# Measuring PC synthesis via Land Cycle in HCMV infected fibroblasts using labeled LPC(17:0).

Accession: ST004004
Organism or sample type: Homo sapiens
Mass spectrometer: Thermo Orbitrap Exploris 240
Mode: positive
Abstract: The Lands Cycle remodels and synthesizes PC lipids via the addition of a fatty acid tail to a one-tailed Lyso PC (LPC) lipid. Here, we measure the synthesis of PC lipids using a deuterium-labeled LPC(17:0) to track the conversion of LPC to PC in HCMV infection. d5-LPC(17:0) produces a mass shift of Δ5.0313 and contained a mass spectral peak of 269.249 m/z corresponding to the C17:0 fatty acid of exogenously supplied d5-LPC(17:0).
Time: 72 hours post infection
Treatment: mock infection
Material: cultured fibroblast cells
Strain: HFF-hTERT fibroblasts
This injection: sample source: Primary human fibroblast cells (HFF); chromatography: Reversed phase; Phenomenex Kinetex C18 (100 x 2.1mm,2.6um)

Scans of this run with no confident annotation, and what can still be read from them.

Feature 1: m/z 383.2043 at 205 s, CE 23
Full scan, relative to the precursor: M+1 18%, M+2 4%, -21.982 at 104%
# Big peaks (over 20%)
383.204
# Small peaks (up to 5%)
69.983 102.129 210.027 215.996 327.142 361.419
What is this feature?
Composition C18H32NaO7+; not identified further. A better scan would help confirm this.

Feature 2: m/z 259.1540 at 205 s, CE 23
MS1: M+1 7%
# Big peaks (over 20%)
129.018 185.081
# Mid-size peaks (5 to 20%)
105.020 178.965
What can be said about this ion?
Best ion formula, uncertain: C13H23O5+.
Structure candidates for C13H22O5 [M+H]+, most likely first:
  ditert-butyl 2-oxopentanedioate, CC(C)(C)OC(=O)CCC(=O)C(=O)OC(C)(C)C, p=11%
  not listed, p=89%
Fragment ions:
  185.081 C9H13O4+ (loss of C4H10O)
  129.018 C5H5O4+

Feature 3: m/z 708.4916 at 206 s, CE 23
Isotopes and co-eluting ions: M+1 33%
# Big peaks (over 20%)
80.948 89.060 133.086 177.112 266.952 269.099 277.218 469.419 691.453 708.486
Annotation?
Composition C36H70NO12+; not identified further. A better scan would help confirm this.

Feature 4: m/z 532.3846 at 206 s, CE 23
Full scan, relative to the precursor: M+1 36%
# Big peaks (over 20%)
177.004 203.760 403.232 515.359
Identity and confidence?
Best ion formula, uncertain: C28H54NO8+.
Fragment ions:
  515.359 C28H51O8+ (loss of NH3)
  403.232 C20H35O8+
  177.004 C5H5O7+

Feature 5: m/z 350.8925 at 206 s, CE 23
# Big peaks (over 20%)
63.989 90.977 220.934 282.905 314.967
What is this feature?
Likely inorganic or metal-containing ion.

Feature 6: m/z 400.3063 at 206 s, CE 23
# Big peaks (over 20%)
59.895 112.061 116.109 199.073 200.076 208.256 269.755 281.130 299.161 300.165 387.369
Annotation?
Best ion formula, uncertain: C22H42NO5+. A better scan would help confirm this. Much of the strong signal is not assigned to this ion. The spectrum may be mixed.

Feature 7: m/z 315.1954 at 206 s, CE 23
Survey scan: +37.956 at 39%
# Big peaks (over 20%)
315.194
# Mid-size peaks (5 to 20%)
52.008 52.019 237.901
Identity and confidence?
Composition C20H27O3+; not identified further. A better scan would help confirm this.

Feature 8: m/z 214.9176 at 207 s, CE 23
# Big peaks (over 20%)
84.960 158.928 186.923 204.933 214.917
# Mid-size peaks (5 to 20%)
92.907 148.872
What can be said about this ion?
Likely inorganic or metal-containing ion.

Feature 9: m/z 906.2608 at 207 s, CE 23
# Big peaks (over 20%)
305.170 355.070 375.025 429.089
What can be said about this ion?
Likely siloxane background ion. A better scan would help confirm this. The spectrum may be mixed.

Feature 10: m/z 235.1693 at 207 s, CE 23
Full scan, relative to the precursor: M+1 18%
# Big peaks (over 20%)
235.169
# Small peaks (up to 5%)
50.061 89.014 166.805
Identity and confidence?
Best ion formula, uncertain: C15H23O2+. A better scan would help confirm this.

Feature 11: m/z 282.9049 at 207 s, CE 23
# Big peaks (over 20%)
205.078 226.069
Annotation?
Best ion formula, uncertain: C8H5KO3PS2+. A better scan would help confirm this. The spectrum may be mixed.

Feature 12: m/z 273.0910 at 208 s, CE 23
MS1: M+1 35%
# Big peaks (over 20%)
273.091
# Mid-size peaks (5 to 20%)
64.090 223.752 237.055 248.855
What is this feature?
Best ion formula, uncertain: C19H13O2+. A better scan would help confirm this.

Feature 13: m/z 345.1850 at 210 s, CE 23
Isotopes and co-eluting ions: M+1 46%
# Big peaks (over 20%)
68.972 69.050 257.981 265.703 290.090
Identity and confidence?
Composition C24H25O2+; not identified further. A better scan would help confirm this. Much of the strong signal is not assigned to this ion.

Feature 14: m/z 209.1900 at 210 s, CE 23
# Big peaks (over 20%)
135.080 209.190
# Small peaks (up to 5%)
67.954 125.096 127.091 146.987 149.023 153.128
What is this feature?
Likely formula C14H24O ([M+H]+, ion C14H25O+). The spectrum may be mixed.

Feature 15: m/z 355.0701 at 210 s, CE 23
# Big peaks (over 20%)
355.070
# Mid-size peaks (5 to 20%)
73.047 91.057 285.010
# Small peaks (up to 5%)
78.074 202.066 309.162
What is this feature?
Likely siloxane background ion.

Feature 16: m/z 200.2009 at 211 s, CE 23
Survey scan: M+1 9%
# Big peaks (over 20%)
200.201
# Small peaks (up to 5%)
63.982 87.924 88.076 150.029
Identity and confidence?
Likely formula C12H25NO ([M+H]+, ion C12H26NO+).

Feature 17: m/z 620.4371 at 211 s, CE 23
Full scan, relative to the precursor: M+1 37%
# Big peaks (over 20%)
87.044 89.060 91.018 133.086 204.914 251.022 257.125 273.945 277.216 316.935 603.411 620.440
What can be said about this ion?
Best ion formula, uncertain: C32H62NO10+.
Fragment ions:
  620.440 precursor
  603.411 C32H59O10+ (loss of NH3)
  277.216 C18H29O2+
  257.125 C12H19NO5+•
  133.086 C6H13O3+
  89.060 C4H9O2+
  87.044 C4H7O2+

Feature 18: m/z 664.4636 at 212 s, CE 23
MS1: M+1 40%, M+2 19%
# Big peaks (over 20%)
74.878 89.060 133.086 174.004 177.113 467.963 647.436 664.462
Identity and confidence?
Composition C34H66NO11+; not identified further. A better scan would help confirm this.
Fragment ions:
  664.462 precursor
  647.436 C34H63O11+ (loss of NH3)
  177.113 C8H17O4+
  174.004 C5H4NO6+
  133.086 C6H13O3+
  89.060 C4H9O2+

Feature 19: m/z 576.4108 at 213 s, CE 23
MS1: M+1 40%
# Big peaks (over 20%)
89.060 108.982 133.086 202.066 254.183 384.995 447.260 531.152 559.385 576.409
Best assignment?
Composition C30H58NO9+; not identified further. A better scan would help confirm this.
Fragment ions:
  576.409 precursor
  559.385 C30H55O9+ (loss of NH3)
  447.260 C22H39O9+
  202.066 C15H8N+
  133.086 C6H13O3+
  89.060 C4H9O2+

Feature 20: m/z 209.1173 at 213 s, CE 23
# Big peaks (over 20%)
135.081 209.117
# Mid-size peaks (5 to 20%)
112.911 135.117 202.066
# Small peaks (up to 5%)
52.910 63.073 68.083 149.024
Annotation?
Composition C12H17O3+; not identified further. A better scan would help confirm this. The spectrum may be mixed.
Fragment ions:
  209.117 precursor
  135.117 C10H15+ (loss of C2H2O3)
  135.081 C9H11O+ (loss of C3H6O2)

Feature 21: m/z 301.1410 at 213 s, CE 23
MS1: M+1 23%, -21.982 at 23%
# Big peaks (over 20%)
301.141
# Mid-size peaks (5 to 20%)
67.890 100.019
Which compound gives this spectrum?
Best ion formula, uncertain: C16H22NaO4+. A better scan would help confirm this.

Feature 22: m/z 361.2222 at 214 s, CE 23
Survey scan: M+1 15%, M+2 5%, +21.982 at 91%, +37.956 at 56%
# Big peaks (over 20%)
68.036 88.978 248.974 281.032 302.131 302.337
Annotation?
Best ion formula, uncertain: C18H33O7+. This ion alone may not settle the call. Much of the strong signal is not assigned to this ion.
